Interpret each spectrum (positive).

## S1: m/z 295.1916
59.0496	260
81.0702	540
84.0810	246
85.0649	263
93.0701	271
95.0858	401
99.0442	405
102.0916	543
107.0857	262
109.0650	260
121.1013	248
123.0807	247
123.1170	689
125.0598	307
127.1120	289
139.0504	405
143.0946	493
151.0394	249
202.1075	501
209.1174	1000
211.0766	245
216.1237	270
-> By mass alone: 127.1120 C8H15O+, 123.1170 C9H15+, 109.0650 C7H9O+, 107.0857 C8H11+, 102.0916 C5H12NO+, 99.0442 C5H7O2+, 95.0858 C7H11+, 93.0701 C7H9+, 85.0649 C5H9O+, 84.0810 C5H10N+, 81.0702 C6H9+, 59.0496 C3H7O+. No confident formula. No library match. Observed at 145 s.

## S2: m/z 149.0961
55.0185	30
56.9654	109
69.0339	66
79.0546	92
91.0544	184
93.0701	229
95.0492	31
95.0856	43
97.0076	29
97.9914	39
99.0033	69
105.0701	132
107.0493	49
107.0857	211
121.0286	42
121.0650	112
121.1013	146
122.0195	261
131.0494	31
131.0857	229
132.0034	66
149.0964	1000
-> Ion formula C10H13O+; adduct and structure open. May be an in-source fragment. Confidence 1.00. Observed at 143 s.
Peaks: 55.0185: C3H3O+ loss of C7H10 | 69.0339: C4H5O+ loss of C6H8 | 79.0546: C6H7+ loss of C4H6O | 91.0544: C7H7+ loss of C3H6O | 93.0701: C7H9+ loss of C3H4O | 95.0492: C6H7O+ loss of C4H6 | 95.0856: C7H11+ loss of C3H2O | 105.0701: C8H9+ loss of C2H4O | 107.0493: C7H7O+ loss of C3H6 | 107.0857: C8H11+ loss of C2H2O | 121.0650: C8H9O+ loss of C2H4 | 131.0857: C10H11+ loss of H2O | 149.0964: C10H13O+ (precursor)

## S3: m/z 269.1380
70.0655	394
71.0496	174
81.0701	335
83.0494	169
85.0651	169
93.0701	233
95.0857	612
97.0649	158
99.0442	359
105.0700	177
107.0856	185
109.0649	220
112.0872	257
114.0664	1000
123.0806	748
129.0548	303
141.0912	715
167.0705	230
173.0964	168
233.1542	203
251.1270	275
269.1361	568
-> Losses from the precursor: H2O to 251.1270, C6H10O5 to 107.0856. By mass alone: 141.0912 C8H13O2+, 129.0548 C6H9O3+, 109.0649 C7H9O+, 107.0856 C8H11+, 105.0700 C8H9+, 99.0442 C5H7O2+, 97.0649 C6H9O+, 95.0857 C7H11+, 93.0701 C7H9+, 85.0651 C5H9O+, 83.0494 C5H7O+, 81.0701 C6H9+, 71.0496 C4H7O+, 70.0655 C4H8N+. No confident formula. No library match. Observed at 145 s.

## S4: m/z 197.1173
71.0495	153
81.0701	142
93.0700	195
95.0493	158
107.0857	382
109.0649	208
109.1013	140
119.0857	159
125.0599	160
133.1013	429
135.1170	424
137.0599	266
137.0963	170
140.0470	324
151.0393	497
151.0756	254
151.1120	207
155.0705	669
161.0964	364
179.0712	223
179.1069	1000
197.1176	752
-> Best ion formula, uncertain: C11H17O3+. Confidence 0.83. Observed at 147 s.
Candidates for C11H16O3 [M+H]+, with the chance of each: Loliolide, CC1(C)CC(O)CC2(C)OC(=O)C=C12 (0.10) | none of these (0.90)
Peaks: 71.0495: C4H7O+ loss of C7H10O2 | 81.0701: C6H9+ loss of C5H8O3 | 93.0700: C7H9+ loss of C4H8O3 | 95.0493: C6H7O+ loss of C5H10O2 | 107.0857: C8H11+ loss of C3H6O3 | 109.0649: C7H9O+ loss of C4H8O2 | 109.1013: C8H13+ loss of C3H4O3 | 119.0857: C9H11+ loss of C2H6O3 | 125.0599: C7H9O2+ loss of C4H8O | 135.1170: C10H15+ loss of CH2O3 | 137.0599: C8H9O2+ loss of C3H8O | 137.0963: C9H13O+ loss of C2H4O2 | 140.0470: C7H8O3+• | 151.0756: C9H11O2+ loss of C2H6O | 151.1120: C10H15O+ loss of CH2O2 | 155.0705: C8H11O3+ loss of C3H6 | 161.0964: C11H13O+ loss of 2 H2O | 179.1069: C11H15O2+ loss of H2O | 197.1176: C11H17O3+ (precursor)

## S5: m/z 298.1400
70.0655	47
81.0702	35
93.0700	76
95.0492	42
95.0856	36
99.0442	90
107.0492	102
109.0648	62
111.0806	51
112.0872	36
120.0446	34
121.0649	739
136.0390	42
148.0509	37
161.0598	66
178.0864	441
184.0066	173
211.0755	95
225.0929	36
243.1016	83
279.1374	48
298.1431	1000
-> By mass alone: 121.0649 C8H9O+, 111.0806 C7H11O+, 107.0492 C7H7O+, 99.0442 C5H7O2+, 93.0700 C7H9+, 70.0655 C4H8N+. Candidate ion formulas, none certain: C13H20N3O5+, score 0.21. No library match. Observed at 143 s.

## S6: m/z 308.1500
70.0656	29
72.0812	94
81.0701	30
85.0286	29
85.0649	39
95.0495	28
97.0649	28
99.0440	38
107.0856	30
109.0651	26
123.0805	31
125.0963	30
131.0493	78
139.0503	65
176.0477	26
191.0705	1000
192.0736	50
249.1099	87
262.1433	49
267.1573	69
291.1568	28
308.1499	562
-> Best ion formula, uncertain: C16H22NO5+. Confidence 0.51. Observed at 141 s.
Peaks: 72.0812: C4H10N+ | 131.0493: C9H7O+ loss of C7H15NO4 | 191.0705: C11H11O3+ loss of C5H11NO2 | 262.1433: C15H20NO3+ loss of CH2O2 | 308.1499: C16H22NO5+ (precursor)

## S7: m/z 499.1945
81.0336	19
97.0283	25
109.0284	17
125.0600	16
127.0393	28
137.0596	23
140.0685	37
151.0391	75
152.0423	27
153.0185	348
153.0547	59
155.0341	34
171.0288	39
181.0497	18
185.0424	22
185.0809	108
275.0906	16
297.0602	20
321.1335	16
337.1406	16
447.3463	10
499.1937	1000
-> Ion C25H32NaO9+, likely [M+Na]+ of C25H32O9; structure open. A better scan would help confirm this. Confidence 0.83. Observed at 141 s.
Peaks: 81.0336: C5H5O+ | 97.0283: C5H5O2+ | 109.0284: C6H5O2+ | 125.0600: C7H9O2+ | 127.0393: C6H7O3+ | 137.0596: C8H9O2+ | 151.0391: C8H7O3+ | 153.0185: C7H5O4+ | 153.0547: C8H9O3+ | 155.0341: C7H7O4+ | 171.0288: C7H7O5+ | 181.0497: C9H9O4+ | 185.0424: C6H10NaO5+ | 185.0809: C9H13O4+ | 297.0602: C13H13O8+ | 321.1335: C17H21O6+ loss of C8H11NaO3 | 337.1406: C19H22NaO4+ loss of C6H10O5 | 499.1937: C25H32NaO9+ (precursor)

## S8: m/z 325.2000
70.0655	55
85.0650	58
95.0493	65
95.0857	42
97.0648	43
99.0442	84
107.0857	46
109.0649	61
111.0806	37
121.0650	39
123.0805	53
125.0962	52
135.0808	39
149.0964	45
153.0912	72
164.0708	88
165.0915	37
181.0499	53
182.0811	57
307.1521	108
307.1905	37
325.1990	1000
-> Losses from the precursor: H2O to 307.1905. By mass alone: 149.0964 C10H13O+, 135.0808 C9H11O+, 121.0650 C8H9O+, 111.0806 C7H11O+, 109.0649 C7H9O+, 107.0857 C8H11+, 99.0442 C5H7O2+, 95.0857 C7H11+, 95.0493 C6H7O+, 85.0650 C5H9O+, 70.0655 C4H8N+. No confident formula. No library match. Observed at 142 s.

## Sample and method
Organism: Homo sapiens
MS platform: Q Exactive
Study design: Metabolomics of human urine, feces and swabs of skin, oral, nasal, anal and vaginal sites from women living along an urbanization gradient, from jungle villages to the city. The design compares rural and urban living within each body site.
Extract: ethanol-water (9:1)
Material: anal region
Method: C18 positive ESI, Q Exactive
Clinical group: healthy
Project: Amerindians UrbanizationGradient
Keywords: feces, urine, skin, urban
MassIVE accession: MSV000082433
